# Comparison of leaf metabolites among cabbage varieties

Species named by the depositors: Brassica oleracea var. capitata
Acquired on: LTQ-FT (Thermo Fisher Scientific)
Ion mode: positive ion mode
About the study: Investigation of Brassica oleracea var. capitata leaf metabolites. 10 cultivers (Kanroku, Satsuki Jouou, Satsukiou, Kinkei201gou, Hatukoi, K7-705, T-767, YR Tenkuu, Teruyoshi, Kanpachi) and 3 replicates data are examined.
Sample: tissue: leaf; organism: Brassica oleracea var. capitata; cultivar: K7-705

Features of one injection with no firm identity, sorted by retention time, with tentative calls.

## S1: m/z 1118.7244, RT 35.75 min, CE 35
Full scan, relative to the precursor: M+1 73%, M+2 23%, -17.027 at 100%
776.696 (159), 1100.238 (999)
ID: Best ion formula, uncertain: C60H96N9O11+. Another ion of the same compound would help confirm this. Some main peaks are unassigned, so the spectrum may be mixed.

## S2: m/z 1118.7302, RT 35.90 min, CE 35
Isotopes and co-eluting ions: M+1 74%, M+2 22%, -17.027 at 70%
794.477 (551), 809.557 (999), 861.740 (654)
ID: Best ion formula, uncertain: C60H96N9O11+. Another ion of the same compound would help confirm this. (p = 0.59)

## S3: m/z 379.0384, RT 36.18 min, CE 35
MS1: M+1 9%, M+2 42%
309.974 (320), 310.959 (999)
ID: Likely inorganic or metal-containing ion. A better scan would help confirm this. (p = 0.78)

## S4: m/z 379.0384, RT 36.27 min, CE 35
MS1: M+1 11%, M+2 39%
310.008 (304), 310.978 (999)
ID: Likely inorganic or metal-containing ion. A better scan would help confirm this. (p = 0.78)

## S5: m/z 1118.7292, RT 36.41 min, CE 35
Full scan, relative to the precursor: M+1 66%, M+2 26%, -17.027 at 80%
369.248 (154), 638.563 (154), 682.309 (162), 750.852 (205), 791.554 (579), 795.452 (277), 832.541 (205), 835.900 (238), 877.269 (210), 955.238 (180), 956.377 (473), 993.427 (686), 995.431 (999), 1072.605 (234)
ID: Best ion formula, uncertain: C60H96N9O11+. Another ion of the same compound would help confirm this. Some main peaks are unassigned, so the spectrum may be mixed.

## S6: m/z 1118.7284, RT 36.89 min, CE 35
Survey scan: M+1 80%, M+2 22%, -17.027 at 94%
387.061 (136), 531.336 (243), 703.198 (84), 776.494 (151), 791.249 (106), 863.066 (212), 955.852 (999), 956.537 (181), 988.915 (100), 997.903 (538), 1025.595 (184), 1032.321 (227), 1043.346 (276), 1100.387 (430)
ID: Best ion formula, uncertain: C60H96N9O11+. Another ion of the same compound would help confirm this. Some main peaks are unassigned, so the spectrum may be mixed.

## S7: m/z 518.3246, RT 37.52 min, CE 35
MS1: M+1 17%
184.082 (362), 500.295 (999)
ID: Best ion formula, uncertain: C26H49NO7P+. A better scan would help confirm this. Some main peaks are unassigned, so the spectrum may be mixed.

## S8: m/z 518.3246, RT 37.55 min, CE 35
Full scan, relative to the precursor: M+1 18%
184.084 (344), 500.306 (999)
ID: Best ion formula, uncertain: C26H49NO7P+. A better scan would help confirm this. Some main peaks are unassigned, so the spectrum may be mixed.
